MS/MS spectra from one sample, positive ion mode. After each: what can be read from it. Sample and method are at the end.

{"Spectrum": "S1", "PrecMz": 684.3915, "data": [[684.3945, 16, "C31H54N7O10+ precursor"], [681.3445, 13], [632.1412, 11], [579.2831, 11], [508.2474, 13], [456.3004, 17], [455.2844, 12], [427.2826, 10], [357.2244, 16], [356.2215, 17], [244.1319, 12], [243.1339, 38], [235.0934, 10], [230.1126, 100, "C9H16N3O4+"], [213.0861, 10, "C9H13N2O4+"], [202.1203, 11], [187.1096, 11], [177.1049, 10]]}
Ion C31H54N7O10+, likely [M+H]+ of C31H53N7O10; structure open. Likely class: Carboxylic acids and derivatives. This scan alone may not settle the call. Estimated probability 0.84. Eluted at 205 s.

{"Spectrum": "S2", "PrecMz": 659.3410, "data": [[569.2521, 20, "C30H37N2O9+ loss of C2H10N4"], [489.2370, 20], [485.2734, 12], [445.1812, 16, "C20H25N6O6+"], [444.7074, 12], [288.1771, 12, "C21H22N+"], [268.1650, 25, "C13H22N3O3+"], [246.1692, 15, "C12H24NO4+"], [246.1183, 21], [245.1139, 100], [229.1279, 16, "C9H17N4O3+"], [218.1400, 15], [217.1342, 25, "C13H17N2O+"], [207.0479, 12], [199.1165, 13], [168.1142, 12], [148.0622, 18, "C6H6N5+"], [143.1143, 12]]}
Tentatively CC(NC(=O)C(N)C(C)C)C(=O)N1CCCC1C(=O)NC(Cc1ccccc1)C(=O)N1CCCC1C(=O)NC(CCC(=O)O)C(=O)O or a related isomer (C32H46N6O9, [M+H]+). This scan alone may not settle the call. Estimated probability 0.68. Eluted at 209 s.
Structure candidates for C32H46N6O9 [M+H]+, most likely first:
0.68 CC(NC(=O)C(N)C(C)C)C(=O)N1CCCC1C(=O)NC(Cc1ccccc1)C(=O)N1CCCC1C(=O)NC(CCC(=O)O)C(=O)O
0.32 not listed

{"Spectrum": "S3", "PrecMz": 403.1758, "data": [[340.9911, 11], [311.2015, 8], [285.1649, 10], [285.1347, 12, "C14H21O6+"], [277.9007, 8], [274.9494, 12], [254.0372, 9], [240.9540, 14], [233.1287, 8], [209.1235, 14], [192.8412, 10], [137.0587, 20, "C8H9O2+"], [135.0368, 8], [131.0747, 13], [130.9995, 12], [121.0674, 15], [119.0501, 100, "C8H7O+"], [91.0524, 13]]}
Best ion formula, uncertain: C22H27O7+. Estimated probability 0.84. Eluted at 330 s.

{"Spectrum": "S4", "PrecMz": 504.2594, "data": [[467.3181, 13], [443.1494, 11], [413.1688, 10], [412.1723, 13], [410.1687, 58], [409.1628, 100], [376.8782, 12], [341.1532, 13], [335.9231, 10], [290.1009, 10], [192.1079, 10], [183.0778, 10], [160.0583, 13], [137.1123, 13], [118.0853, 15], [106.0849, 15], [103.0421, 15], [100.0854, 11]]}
Low-mass fragments fit 118.0853 C5H12NO2+. No confident formula. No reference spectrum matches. Eluted at 341 s.

{"Spectrum": "S5", "PrecMz": 846.4422, "data": [[453.1168, 8, "C24H21O9+"], [438.1930, 17, "C25H28NO6+"], [437.1930, 100], [432.2357, 11], [427.3813, 8], [416.2163, 22], [415.8428, 8], [415.2123, 81, "C24H31O6+"], [347.7968, 7], [300.8493, 7], [282.1485, 10, "C18H20NO2+"], [281.1389, 31, "C15H21O5+"], [279.1843, 7], [233.1678, 7], [143.0188, 8, "C2H7O7+"], [135.0831, 22], [120.0908, 12], [119.0864, 60, "C9H11+"]]}
Best ion formula, uncertain: C48H64NO12+. Another ion of the same compound would help confirm this. Estimated probability 0.68. Eluted at 368 s.

{"Spectrum": "S6", "PrecMz": 760.5825, "data": [[760.5900, 13, "C42H83NO8P+ precursor"], [758.5613, 6], [699.0195, 6], [661.6044, 6], [658.3412, 6], [630.0790, 6], [595.0289, 7], [483.2430, 6], [480.1890, 6], [422.0481, 7], [355.3297, 7], [200.1301, 7], [185.0773, 14], [184.0752, 100, "C12H10NO+"], [164.1250, 8], [138.9079, 7], [124.9997, 7, "C2H6O4P+"], [104.1081, 7, "C5H14NO+"]]}
Probably PC 34:1, C42H82NO8P, as [M+H]+. Estimated probability 0.75. Eluted at 392 s.

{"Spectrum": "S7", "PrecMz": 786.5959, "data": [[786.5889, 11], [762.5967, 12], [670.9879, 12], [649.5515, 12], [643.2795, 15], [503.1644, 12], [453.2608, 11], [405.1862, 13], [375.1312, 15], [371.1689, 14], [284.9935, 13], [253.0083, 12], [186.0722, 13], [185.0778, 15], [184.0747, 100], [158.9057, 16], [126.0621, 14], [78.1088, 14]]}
Best ion formula, uncertain: C44H85NO8P+. This scan alone may not settle the call. Eluted at 398 s.

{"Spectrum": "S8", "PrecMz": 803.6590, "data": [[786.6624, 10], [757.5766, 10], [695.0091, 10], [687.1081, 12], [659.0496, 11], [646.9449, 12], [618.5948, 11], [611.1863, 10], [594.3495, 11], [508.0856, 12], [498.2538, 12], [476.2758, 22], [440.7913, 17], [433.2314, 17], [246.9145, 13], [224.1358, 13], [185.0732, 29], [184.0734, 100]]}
Best ion formula, uncertain: C45H92N2O7P+. This scan alone may not settle the call. Eluted at 402 s.

{"Spectrum": "S9", "PrecMz": 963.6414, "data": [[872.0468, 8], [531.3690, 7], [526.2755, 11], [493.9244, 7], [484.3272, 8], [483.3284, 32], [482.3239, 100], [465.3170, 11], [465.2273, 10], [464.3125, 13], [342.3083, 14], [341.3074, 39], [310.3107, 13, "C20H40NO+"], [233.1763, 13], [216.0620, 7, "C5H15NO6P+"], [198.0602, 6], [175.1343, 9, "C9H19O3+"], [86.0983, 9]]}
The ion is C46H97N2O14P2+. This scan alone may not settle the call. Estimated probability 0.93. Eluted at 442 s.

{"Spectrum": "S10", "PrecMz": 985.6208, "data": [[864.7070, 7], [819.6231, 7], [672.2361, 7], [652.4130, 6], [646.2485, 8], [505.3065, 39], [504.3876, 9], [504.3055, 100], [493.2002, 8], [462.2778, 7], [461.2644, 11], [395.8897, 6], [363.7008, 7], [356.9504, 6], [264.2608, 8], [147.1178, 8, "C11H15+"], [133.0829, 9], [104.1081, 10, "C5H14NO+"]]}
Best ion formula, uncertain: C46H96N2NaO14P2+. Another ion of the same compound would help confirm this. Estimated probability 0.86. Eluted at 442 s.

{"Spectrum": "S11", "PrecMz": 782.5639, "data": [[782.5593, 10], [780.5528, 12], [779.5366, 7], [747.3309, 7], [724.4609, 7], [723.4877, 15], [722.5375, 7], [721.4728, 10], [610.3414, 7], [602.4946, 7], [597.4861, 14], [412.1905, 7], [264.2668, 14, "C18H34N+"], [237.2224, 8, "C16H29O+"], [184.0737, 100, "C5H15NO4P+"], [151.1472, 7, "C11H19+"], [146.9820, 8], [140.0722, 9]]}
Tentatively the lipid PC 36:4 (C44H80NO8P, [M+H]+). This scan alone may not settle the call. Estimated probability 0.65. Eluted at 453 s.

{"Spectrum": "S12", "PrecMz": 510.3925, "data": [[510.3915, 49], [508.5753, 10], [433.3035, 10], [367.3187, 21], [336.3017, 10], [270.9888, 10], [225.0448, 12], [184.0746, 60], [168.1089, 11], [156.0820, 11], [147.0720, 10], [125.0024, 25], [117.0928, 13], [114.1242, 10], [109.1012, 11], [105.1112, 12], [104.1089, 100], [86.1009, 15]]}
Ion C26H57NO6P+, likely [M+H]+ of C26H56NO6P; structure open. Eluted at 456 s.

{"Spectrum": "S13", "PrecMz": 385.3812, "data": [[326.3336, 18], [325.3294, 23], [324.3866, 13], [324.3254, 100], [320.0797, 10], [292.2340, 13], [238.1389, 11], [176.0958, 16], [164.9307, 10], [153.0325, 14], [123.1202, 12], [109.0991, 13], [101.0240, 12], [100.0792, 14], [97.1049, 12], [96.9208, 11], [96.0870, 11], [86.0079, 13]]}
The ion is C23H49N2O2+. This scan alone may not settle the call. Much of the strong signal is not assigned to this ion. Eluted at 464 s.

{"Spectrum": "S14", "PrecMz": 744.5516, "data": [[614.3759, 14], [606.5555, 21], [605.5483, 45, "C39H73O4+"], [604.5323, 18, "C38H70NO4+"], [603.5373, 52, "C39H71O4+"], [601.5146, 26], [589.3212, 15], [429.2456, 14], [309.3004, 16], [306.2769, 14, "C20H36NO+"], [265.2547, 17, "C18H33O+"], [203.0768, 14], [186.0752, 15, "C8H12NO4+"], [184.0752, 100, "C12H10NO+"], [168.0574, 14], [130.0686, 17], [99.1171, 14, "C7H15+"], [74.0641, 19]]}
Best ion formula, uncertain: C41H79NO8P+. Estimated probability 0.65. Eluted at 473 s.

{"Spectrum": "S15", "PrecMz": 716.5187, "data": [[633.4370, 12], [579.5400, 16], [578.5286, 22], [577.5208, 100, "C37H69O4+"], [577.3907, 11, "C30H58O8P+"], [576.4453, 13], [575.5866, 14], [575.5044, 73, "C37H67O4+"], [573.3997, 13], [419.3534, 13, "C27H47O3+"], [393.2325, 12], [338.9023, 12], [337.2686, 13], [314.2817, 12], [250.2182, 16, "C16H28NO+"], [230.1519, 13], [184.0752, 78, "C12H10NO+"], [146.9781, 12]]}
Best ion formula, uncertain: C39H75NO8P+. Estimated probability 0.75. Eluted at 474 s.

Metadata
Study organism: Homo sapiens
Instrument: maXis
Preparation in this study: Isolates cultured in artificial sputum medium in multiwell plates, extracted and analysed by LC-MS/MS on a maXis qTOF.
Medium: artificial sputum medium
Material: culture
Project: CF Strains ASM Media
Repository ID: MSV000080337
